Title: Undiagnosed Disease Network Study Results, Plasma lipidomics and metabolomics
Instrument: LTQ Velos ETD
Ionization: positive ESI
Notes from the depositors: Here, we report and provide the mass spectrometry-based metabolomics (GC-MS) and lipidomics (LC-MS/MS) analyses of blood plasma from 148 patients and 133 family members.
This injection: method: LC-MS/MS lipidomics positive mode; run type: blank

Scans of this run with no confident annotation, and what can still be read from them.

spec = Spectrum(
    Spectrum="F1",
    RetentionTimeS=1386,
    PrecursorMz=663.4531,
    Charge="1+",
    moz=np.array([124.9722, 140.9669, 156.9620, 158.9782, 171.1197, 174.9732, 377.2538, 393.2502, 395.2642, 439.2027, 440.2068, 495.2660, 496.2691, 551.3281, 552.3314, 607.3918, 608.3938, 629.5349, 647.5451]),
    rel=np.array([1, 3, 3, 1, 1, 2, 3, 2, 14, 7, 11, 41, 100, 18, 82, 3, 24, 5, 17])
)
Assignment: [M+H]+ of C42H63O4P, probably Tris(2,4-di-tert-butylphenyl)phosphate, CC(C)(C)c1ccc(OP(=O)(Oc2ccc(C(C)(C)C)cc2C(C)(C)C)Oc2ccc(C(C)(C)C)cc2C(C)(C)C)c(C(C)(C)C)c1.

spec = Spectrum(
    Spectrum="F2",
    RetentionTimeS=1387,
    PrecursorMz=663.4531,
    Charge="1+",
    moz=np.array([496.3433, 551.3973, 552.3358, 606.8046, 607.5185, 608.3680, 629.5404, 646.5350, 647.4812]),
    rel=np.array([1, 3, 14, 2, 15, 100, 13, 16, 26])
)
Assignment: Ion formula C42H64O4P+; adduct and structure open. A better scan would help confirm this. Much of the strong signal is not assigned to this ion.

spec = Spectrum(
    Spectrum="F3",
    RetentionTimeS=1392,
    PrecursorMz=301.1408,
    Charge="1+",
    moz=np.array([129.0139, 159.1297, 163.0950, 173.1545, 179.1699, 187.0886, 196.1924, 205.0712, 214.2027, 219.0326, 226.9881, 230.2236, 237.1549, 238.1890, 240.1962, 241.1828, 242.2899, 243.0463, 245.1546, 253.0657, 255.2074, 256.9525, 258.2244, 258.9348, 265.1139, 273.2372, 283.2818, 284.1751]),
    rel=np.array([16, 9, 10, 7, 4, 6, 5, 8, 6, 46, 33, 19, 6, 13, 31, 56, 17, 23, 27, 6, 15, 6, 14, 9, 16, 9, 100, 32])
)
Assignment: Ion formula C16H22NaO4+; adduct and structure open. Another ion of the same compound would help confirm this. Much of the strong signal is not assigned to this ion.
